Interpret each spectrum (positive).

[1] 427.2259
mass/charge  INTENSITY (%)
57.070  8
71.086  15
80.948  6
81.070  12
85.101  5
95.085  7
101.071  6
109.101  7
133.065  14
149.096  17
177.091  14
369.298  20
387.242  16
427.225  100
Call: By mass alone: 149.096 C10H13O+, 109.101 C8H13+, 101.071 C4H9N2O+, 95.085 C7H11+, 85.101 C6H13+, 81.070 C6H9+, 71.086 C5H11+, 57.070 C4H9+. Eluted at 5.3 min.

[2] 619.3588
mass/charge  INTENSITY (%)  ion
59.050  48  C3H7O+
59.061  10
73.029  13  C3H5O2+
80.948  9
87.044  12  C4H7O2+
89.060  30
133.086  15
243.062  8  C12H12NaO4+
255.062  61  C13H12NaO4+
270.086  67  C14H15NaO4+•
353.249  8  C24H33O2+
601.349  100  C36H50NaO6+ (H2O lost)
602.351  12
619.359  31  precursor
Call: Tentative composition C36H52NaO7+. Eluted at 5.3 min.

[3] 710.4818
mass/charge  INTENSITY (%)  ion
59.050  28  C3H7O+
60.045  47  C2H6NO+
81.070  23  C6H9+
89.060  23
95.086  51  C7H11+
109.101  25  C8H13+
126.055  43  C6H8NO2+
137.133  18  C10H17+
144.066  26  C6H10NO3+
162.076  82  C6H12NO4+
163.080  18
180.087  100  C6H14NO5+
181.090  19
222.097  55  C8H16NO6+
Call: Ion C39H68NO10+, likely [M+H]+ of C39H67NO10; structure open. Eluted at 5.4 min.

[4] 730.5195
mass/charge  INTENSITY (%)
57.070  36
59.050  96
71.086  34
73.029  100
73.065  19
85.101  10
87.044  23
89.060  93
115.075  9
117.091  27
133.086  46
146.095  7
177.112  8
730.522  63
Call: By mass alone: 89.060 C4H9O2+, 87.044 C4H7O2+, 85.101 C6H13+, 73.065 C4H9O+, 73.029 C3H5O2+, 71.086 C5H11+, 59.050 C3H7O+, 57.070 C4H9+. Eluted at 5.4 min.

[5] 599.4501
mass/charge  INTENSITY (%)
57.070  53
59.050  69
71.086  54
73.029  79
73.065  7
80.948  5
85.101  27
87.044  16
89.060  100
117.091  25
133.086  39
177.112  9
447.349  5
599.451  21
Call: Tentative formulas, best first: C34H63O8+, score 0.65. If right, neutral C34H62O8, [M+H]+. Under C34H63O8+: assigned ions: 117.091 C6H13O2+, 87.044 C4H7O2+, 85.101 C6H13+, 73.065 C4H9O+, 73.029 C3H5O2+, 71.086 C5H11+, 59.050 C3H7O+, 57.070 C4H9+. Eluted at 5.5 min.

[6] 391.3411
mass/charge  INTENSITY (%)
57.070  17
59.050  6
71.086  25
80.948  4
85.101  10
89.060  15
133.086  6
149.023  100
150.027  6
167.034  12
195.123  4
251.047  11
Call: Tentative composition C22H47O5+. Eluted at 5.5 min.

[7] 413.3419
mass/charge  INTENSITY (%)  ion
69.070  53  C5H9+
80.948  9
81.070  21  C6H9+
83.086  33  C6H11+
95.085  14  C7H11+
109.101  6  C8H13+
121.065  100  C8H9O+
121.101  7  C9H13+
125.132  16  C9H17+
135.080  14  C9H11O+
137.132  20  C10H17+
143.143  6  C9H19O+
147.080  6  C10H11O+
149.133  7  C11H17+
Call: Tentative composition C28H45O2+. Eluted at 5.5 min.
Candidates, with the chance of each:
- 0.08 Cc1ccc(O)cc1CCC1(O)C(O)CCC2(C)C(C(C)CCC(C)C(C)C)CCC21 as [M+H-H2O]+
- 0.03 CC(C)CCCCC(C)(O)C1CCC2C3CCC4=CC(=O)C=CC4(C)C3CCC21C as [M+H]+ (in silico)
- 0.89 something else

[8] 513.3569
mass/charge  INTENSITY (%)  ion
57.070  12  C4H9+
71.086  6  C5H11+
80.948  12
82.945  5
89.060  19
95.085  12  C7H11+
107.085  5  C8H11+
119.086  12  C9H11+
121.101  11  C9H13+
133.086  6
159.117  5  C12H15+
161.132  11  C12H17+
173.133  5  C13H17+
513.358  100  precursor
Call: Tentatively AKBA, CC(=O)OC1CCC2(C)C(CCC3(C)C2C(=O)C=C2C4C(C)C(C)CCC4(C)CCC23C)C1(C)C(=O)O (C32H48O5, [M+H]+). Eluted at 5.5 min.
Candidates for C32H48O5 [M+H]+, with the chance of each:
- 0.52 AKBA, CC(=O)OC1CCC2(C)C(CCC3(C)C2C(=O)C=C2C4C(C)C(C)CCC4(C)CCC23C)C1(C)C(=O)O
- 0.13 CC(=O)OC1CCC2(C)C(CCC3C4(C)CCC5(C)CCC(C)C(C)C5C4=CC(=O)C32C)C1(C)C(=O)O
- 0.35 something else

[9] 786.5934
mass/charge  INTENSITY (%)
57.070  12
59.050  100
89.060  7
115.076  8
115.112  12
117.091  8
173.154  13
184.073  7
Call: By mass alone: 117.091 C6H13O2+, 115.076 C6H11O2+, 89.060 C4H9O2+, 59.050 C3H7O+, 57.070 C4H9+. Eluted at 5.5 min.

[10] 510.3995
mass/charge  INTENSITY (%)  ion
57.070  67  C4H9+
59.050  16  C3H7O+
71.086  81  C5H11+
73.029  34  C3H5O2+
73.065  10  C4H9O+
80.948  11
85.101  62  C6H13+
89.060  100  C4H9O2+
97.102  12  C7H13+
133.086  46  C6H13O3+
177.113  17  C8H17O4+
283.176  15  C12H27O7+
301.274  6  C18H37O3+
447.348  7
Call: Tentative composition C26H56NO8+. Eluted at 5.5 min.

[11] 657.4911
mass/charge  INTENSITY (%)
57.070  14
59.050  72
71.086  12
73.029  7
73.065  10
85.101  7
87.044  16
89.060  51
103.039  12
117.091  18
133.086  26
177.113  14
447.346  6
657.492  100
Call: By mass alone: 117.091 C6H13O2+, 103.039 C4H7O3+, 89.060 C4H9O2+, 87.044 C4H7O2+, 85.101 C6H13+, 73.065 C4H9O+, 73.029 C3H5O2+, 71.086 C5H11+, 59.050 C3H7O+, 57.070 C4H9+. Tentative formulas, best first: C37H69O9+, score 0.43. Eluted at 5.5 min.

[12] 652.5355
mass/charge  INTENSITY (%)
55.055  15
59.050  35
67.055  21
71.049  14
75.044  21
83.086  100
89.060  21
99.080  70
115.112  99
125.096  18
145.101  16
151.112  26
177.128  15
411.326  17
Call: By mass alone: 151.112 C10H15O+, 145.101 C11H13+, 89.060 C4H9O2+, 83.086 C6H11+, 75.044 C3H7O2+, 71.049 C4H7O+, 67.055 C5H7+, 59.050 C3H7O+, 55.055 C4H7+. Tentative formulas, best first: C35H74NO9+, score 0.36. Eluted at 5.5 min.

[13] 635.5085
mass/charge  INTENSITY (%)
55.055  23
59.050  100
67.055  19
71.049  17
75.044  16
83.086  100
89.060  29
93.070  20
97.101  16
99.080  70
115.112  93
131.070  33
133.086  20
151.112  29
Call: By mass alone: 133.086 C6H13O3+, 131.070 C6H11O3+, 97.101 C7H13+, 93.070 C7H9+, 89.060 C4H9O2+, 83.086 C6H11+, 75.044 C3H7O2+, 71.049 C4H7O+, 67.055 C5H7+, 59.050 C3H7O+, 55.055 C4H7+. Tentative formulas, best first: C35H71O9+, score 0.48. Eluted at 5.5 min.

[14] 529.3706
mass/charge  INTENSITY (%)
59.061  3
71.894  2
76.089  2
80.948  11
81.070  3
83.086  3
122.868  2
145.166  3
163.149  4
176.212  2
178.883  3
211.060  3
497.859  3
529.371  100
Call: Tentative composition C27H54NaO8+. Another ion of the same compound would help confirm this. Eluted at 5.6 min.

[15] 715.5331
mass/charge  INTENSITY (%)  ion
56.050  3
57.034  10  C3H5O+
59.050  55  C3H7O+
73.028  3  C3H5O2+
80.055  3
80.948  5
87.044  19  C4H7O2+
89.060  23
94.058  12
117.091  14  C6H13O2+
133.086  18
177.113  4
280.247  3
715.534  100  precursor
Call: Ion C38H76NaO10+, likely [2M+Na]+ of C19H38O5; structure open. Another ion of the same compound would help confirm this. Eluted at 5.6 min.

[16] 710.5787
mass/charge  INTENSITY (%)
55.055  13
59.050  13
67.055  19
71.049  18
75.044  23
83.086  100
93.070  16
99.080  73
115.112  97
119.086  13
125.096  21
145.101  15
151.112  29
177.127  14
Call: By mass alone: 145.101 C11H13+, 119.086 C9H11+, 93.070 C7H9+, 83.086 C6H11+, 75.044 C3H7O2+, 71.049 C4H7O+, 67.055 C5H7+, 59.050 C3H7O+, 55.055 C4H7+. Tentative formulas, best first: C38H80NO10+, score 0.20. Eluted at 5.6 min.

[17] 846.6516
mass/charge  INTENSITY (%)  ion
57.070  11  C4H9+
59.050  100  C3H7O+
115.112  16  C7H15O+
117.091  11  C6H13O2+
173.154  22  C10H21O2+
Call: Tentative composition C43H92NO14+. The call may need more than this one scan. Eluted at 5.6 min.

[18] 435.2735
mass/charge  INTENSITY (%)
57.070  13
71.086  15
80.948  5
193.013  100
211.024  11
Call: Tentative formulas, best first: C25H39O6+, score 0.87. If right, neutral C25H38O6, [M+H]+. Under C25H39O6+: assigned ions: 211.024 C9H7O6+, 193.013 C9H5O5+, 71.086 C5H11+, 57.070 C4H9+. Eluted at 5.7 min.

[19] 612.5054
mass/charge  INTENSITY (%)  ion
57.034  10  C3H5O+
57.070  60  C4H9+
59.050  83  C3H7O+
71.086  100  C5H11+
73.029  17  C3H5O2+
80.948  13
85.101  16  C6H13+
89.060  37
97.101  7  C7H13+
101.096  6  C6H13O+
113.132  11  C8H17+
117.091  37  C6H13O2+
133.086  12
447.347  13
Call: [M+NH4]+ of C32H66O9; a weak lead is CCCCCCCCCCCCOCC(C)OCC(C)OCC(C)OCC(C)OCCOCCOCCOCCO or something close to it. Class: Organooxygen compounds. Eluted at 5.7 min.
Candidates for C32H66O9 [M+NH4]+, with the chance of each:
- 0.54 CCCCCCCCCCCCOCC(C)OCC(C)OCC(C)OCC(C)OCCOCCOCCOCCO
- 0.46 something else

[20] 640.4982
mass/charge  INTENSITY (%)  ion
57.034  10  C3H5O+
57.070  43  C4H9+
59.050  100  C3H7O+
71.086  65  C5H11+
73.029  6  C3H5O2+
85.101  87  C6H13+
87.044  6  C4H7O2+
89.060  14  C4H9O2+
101.096  5  C6H13O+
117.055  17  C5H9O3+
117.091  43  C6H13O2+
141.164  15  C10H21+
175.133  6  C9H19O3+
447.345  6
Call: Tentative composition C33H70NO10+. Eluted at 5.8 min.

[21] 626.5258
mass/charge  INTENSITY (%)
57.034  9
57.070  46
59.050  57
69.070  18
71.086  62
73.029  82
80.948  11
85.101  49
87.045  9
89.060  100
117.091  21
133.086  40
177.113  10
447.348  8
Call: By mass alone: 117.091 C6H13O2+, 89.060 C4H9O2+, 87.045 C4H7O2+, 85.101 C6H13+, 73.029 C3H5O2+, 71.086 C5H11+, 69.070 C5H9+, 59.050 C3H7O+, 57.070 C4H9+, 57.034 C3H5O+. Eluted at 5.8 min.

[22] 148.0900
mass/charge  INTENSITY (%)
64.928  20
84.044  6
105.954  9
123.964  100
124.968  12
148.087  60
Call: Reads as inorganic or metal-containing ion. Eluted at 5.9 min.

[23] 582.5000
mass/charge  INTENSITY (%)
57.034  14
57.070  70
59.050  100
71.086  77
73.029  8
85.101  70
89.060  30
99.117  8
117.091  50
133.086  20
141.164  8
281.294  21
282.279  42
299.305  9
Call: By mass alone: 141.164 C10H21+, 99.117 C7H15+, 89.060 C4H9O2+, 85.101 C6H13+, 73.029 C3H5O2+, 71.086 C5H11+, 59.050 C3H7O+, 57.070 C4H9+, 57.034 C3H5O+. Eluted at 5.9 min.

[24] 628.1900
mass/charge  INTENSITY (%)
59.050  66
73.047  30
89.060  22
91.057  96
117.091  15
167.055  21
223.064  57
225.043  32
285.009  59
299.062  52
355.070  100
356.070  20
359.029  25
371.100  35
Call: Reads as siloxane background ion. Eluted at 5.9 min.

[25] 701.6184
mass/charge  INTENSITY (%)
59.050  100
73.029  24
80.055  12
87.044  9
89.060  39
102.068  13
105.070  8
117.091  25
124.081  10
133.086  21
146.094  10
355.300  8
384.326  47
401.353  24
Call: By mass alone: 133.086 C6H13O3+, 117.091 C6H13O2+, 105.070 C8H9+, 89.060 C4H9O2+, 87.044 C4H7O2+, 73.029 C3H5O2+, 59.050 C3H7O+. Eluted at 6.0 min.

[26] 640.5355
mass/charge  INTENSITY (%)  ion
57.034  13  C3H5O+
57.070  45  C4H9+
59.050  100  C3H7O+
71.086  83  C5H11+
85.101  76  C6H13+
89.060  7
97.102  4  C7H13+
99.117  7  C7H15+
117.091  46  C6H13O2+
133.086  8
141.164  15  C10H21+
233.175  5  C12H25O4+
257.248  5  C16H33O2+
447.346  12
Call: [M+NH4]+ of C34H70O9; a weak lead is CCCCCCCCCCCCOCC(C)OCC(C)OCC(C)OCC(C)OCC(C)OCC(C)OCCOCCO or something close to it. Class: Organooxygen compounds. Eluted at 6.1 min.
Candidates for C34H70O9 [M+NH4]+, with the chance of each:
- 0.14 CCCCCCCCCCCCOCC(C)OCC(C)OCC(C)OCC(C)OCC(C)OCC(C)OCCOCCO
- 0.05 CCCCCCCCCCOCC(C)OCC(C)OCC(C)OCC(C)OCC(C)OCC(C)OCC(C)OCC(C)O (in silico)
- 0.04 CCCCCCCCCCCCCOCC(C)OCC(C)OCC(C)OCC(C)OCC(C)OCCOCCOCCO
- 0.77 something else

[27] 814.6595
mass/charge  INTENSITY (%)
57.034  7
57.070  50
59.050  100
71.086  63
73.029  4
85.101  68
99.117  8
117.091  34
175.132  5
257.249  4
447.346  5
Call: By mass alone: 99.117 C7H15+, 85.101 C6H13+, 71.086 C5H11+, 59.050 C3H7O+, 57.070 C4H9+, 57.034 C3H5O+. Eluted at 6.4 min.

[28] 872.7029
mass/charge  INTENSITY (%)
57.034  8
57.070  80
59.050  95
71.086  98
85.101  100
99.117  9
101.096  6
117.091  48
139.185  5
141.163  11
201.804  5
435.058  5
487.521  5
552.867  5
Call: By mass alone: 141.163 C10H21+, 117.091 C6H13O2+, 99.117 C7H15+, 85.101 C6H13+, 71.086 C5H11+, 59.050 C3H7O+, 57.070 C4H9+, 57.034 C3H5O+. Eluted at 6.6 min.

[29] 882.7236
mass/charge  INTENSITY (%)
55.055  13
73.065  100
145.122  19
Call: By mass alone: 73.065 C4H9O+, 55.055 C4H7+. Eluted at 6.9 min.

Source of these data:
Source given for the study: environmental samples
MS platform: Q Exactive
Preparation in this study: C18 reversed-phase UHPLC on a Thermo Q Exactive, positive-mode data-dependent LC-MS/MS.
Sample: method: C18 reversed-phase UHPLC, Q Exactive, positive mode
Study: EMP 500 Metabolomics
MassIVE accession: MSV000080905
